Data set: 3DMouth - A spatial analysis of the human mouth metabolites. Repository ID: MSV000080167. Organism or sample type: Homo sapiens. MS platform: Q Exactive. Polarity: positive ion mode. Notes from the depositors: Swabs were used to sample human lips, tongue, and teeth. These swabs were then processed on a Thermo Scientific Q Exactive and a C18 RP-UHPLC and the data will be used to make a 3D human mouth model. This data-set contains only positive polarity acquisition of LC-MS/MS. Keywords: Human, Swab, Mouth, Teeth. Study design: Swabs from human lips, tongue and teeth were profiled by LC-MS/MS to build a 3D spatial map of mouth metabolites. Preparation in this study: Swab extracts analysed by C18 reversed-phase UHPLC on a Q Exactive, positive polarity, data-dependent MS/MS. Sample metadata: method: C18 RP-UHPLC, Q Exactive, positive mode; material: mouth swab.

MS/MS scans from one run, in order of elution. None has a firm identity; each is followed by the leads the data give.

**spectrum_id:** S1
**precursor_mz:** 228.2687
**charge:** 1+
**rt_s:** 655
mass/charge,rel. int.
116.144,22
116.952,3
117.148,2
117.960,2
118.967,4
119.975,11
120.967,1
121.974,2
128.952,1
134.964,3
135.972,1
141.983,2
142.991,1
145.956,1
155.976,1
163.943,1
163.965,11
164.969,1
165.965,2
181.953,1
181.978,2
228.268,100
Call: Best ion formula, uncertain: C15H34N+. This scan alone may not settle the call.

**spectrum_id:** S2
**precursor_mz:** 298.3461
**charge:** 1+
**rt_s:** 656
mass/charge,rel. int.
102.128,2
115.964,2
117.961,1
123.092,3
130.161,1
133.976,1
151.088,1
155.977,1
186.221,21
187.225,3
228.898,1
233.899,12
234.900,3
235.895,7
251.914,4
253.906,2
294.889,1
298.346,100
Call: Best ion formula, uncertain: C20H44N+.

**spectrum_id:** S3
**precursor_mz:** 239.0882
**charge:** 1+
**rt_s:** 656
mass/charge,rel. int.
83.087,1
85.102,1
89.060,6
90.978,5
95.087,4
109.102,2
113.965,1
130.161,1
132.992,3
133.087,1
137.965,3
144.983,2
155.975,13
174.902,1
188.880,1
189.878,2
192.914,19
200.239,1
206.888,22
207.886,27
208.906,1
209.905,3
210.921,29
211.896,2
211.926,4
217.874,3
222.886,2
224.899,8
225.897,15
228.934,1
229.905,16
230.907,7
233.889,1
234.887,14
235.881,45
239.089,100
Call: Ion formula C10H16NaO5+; adduct and structure open. Another ion of the same compound would help confirm this. Much of the strong signal is not assigned to this ion.

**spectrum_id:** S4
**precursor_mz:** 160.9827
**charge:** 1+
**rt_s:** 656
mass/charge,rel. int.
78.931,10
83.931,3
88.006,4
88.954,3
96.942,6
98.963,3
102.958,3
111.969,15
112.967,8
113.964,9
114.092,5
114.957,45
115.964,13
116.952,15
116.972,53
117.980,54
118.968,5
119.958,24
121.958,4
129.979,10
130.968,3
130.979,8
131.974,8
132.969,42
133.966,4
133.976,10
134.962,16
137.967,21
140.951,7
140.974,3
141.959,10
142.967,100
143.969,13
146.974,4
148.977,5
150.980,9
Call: Likely inorganic or metal-containing ion. Confidence 0.80.

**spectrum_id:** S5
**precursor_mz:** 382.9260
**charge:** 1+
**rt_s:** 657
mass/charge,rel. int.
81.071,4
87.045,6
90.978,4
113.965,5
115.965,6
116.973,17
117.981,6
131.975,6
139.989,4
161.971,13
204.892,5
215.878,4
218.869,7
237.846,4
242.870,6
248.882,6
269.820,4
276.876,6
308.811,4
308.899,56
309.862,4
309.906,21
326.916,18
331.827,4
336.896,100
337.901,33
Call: Likely inorganic or metal-containing ion. Confidence 0.80.

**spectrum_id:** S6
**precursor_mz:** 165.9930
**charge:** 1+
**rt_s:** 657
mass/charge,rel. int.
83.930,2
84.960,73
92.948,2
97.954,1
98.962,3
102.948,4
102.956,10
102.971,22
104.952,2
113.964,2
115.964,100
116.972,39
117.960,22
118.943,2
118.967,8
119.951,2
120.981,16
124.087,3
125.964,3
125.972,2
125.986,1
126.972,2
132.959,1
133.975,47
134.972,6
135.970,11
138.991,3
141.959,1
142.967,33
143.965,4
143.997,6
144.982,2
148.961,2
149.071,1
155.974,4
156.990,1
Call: Likely inorganic or metal-containing ion. Confidence 0.80.

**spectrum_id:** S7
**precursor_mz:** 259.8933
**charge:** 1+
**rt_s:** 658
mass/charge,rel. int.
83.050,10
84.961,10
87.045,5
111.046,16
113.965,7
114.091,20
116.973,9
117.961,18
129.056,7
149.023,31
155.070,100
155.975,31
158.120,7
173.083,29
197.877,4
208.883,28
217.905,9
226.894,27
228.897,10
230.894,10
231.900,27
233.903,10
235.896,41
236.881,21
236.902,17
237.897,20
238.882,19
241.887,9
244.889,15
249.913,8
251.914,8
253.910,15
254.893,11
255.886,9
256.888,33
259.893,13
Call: Likely inorganic or metal-containing ion. Confidence 0.80.

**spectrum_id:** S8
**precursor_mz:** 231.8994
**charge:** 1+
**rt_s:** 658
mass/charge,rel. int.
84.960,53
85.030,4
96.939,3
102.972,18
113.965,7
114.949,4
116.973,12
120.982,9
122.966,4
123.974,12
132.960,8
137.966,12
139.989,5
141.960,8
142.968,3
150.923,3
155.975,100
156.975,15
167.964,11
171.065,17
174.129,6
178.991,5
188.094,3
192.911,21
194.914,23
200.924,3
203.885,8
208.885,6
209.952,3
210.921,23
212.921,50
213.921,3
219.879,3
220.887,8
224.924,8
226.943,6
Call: Likely inorganic or metal-containing ion. Confidence 0.80.

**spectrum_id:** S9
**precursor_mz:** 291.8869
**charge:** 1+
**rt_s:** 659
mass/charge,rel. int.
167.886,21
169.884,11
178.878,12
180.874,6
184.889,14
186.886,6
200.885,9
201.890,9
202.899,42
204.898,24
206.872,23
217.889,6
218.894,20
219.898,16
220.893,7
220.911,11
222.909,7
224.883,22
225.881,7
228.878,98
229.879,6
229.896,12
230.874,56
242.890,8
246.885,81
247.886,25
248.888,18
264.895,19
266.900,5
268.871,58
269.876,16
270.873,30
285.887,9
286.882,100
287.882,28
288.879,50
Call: Likely inorganic or metal-containing ion. Confidence 0.80.

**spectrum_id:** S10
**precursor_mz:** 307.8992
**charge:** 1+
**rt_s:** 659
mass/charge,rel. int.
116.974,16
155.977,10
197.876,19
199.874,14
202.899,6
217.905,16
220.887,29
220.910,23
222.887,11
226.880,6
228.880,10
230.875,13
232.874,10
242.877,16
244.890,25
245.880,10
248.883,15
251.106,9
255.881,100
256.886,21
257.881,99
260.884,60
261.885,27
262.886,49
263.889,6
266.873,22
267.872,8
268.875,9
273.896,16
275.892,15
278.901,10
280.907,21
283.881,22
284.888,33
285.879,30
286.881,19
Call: Likely inorganic or metal-containing ion. Confidence 0.80.

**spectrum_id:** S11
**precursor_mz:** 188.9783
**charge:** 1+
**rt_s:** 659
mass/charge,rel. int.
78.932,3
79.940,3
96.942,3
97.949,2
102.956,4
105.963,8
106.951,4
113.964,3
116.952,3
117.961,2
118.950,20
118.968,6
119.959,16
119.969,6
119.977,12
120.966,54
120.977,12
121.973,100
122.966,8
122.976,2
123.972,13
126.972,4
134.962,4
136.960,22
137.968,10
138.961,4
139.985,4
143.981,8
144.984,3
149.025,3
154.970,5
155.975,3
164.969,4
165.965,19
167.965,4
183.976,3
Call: Likely inorganic or metal-containing ion. Confidence 0.80.

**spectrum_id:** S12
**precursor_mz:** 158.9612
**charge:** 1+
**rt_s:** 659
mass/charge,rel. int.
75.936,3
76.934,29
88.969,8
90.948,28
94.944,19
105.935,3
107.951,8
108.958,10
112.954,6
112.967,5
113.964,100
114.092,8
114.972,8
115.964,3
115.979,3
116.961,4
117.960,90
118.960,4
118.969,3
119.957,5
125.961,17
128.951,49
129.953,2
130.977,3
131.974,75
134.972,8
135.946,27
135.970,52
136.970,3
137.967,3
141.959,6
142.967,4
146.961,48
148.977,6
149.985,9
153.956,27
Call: Likely inorganic or metal-containing ion. Confidence 0.80.

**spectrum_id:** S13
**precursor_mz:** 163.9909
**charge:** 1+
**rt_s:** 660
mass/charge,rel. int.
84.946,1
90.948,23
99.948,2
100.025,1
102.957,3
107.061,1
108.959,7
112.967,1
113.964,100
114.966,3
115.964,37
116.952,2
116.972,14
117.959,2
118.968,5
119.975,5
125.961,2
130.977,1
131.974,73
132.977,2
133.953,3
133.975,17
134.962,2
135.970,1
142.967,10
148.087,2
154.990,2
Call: Likely inorganic or metal-containing ion. Confidence 0.80.

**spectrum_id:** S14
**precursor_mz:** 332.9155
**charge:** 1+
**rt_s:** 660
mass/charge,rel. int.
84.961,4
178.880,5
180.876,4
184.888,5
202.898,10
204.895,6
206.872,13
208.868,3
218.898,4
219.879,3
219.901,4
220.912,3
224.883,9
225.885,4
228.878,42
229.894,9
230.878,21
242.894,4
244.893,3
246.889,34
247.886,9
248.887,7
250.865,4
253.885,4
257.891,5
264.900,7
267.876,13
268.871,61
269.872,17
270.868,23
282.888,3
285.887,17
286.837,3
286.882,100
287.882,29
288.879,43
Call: Likely inorganic or metal-containing ion. Confidence 0.80.

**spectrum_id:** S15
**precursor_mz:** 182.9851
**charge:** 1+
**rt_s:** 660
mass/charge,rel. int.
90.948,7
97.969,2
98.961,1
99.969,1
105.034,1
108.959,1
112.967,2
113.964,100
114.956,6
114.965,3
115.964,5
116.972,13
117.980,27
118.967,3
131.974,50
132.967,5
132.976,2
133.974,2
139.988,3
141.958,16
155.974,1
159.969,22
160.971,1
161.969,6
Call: Likely inorganic or metal-containing ion. Confidence 0.80.

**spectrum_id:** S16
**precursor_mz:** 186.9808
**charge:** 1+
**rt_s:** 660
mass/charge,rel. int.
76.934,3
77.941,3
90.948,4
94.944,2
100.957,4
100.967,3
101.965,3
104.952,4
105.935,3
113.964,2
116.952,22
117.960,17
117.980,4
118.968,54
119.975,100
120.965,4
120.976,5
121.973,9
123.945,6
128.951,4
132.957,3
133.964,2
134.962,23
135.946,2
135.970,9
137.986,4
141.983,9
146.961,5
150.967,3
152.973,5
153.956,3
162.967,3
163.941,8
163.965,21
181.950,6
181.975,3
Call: Likely inorganic or metal-containing ion. Confidence 0.80.
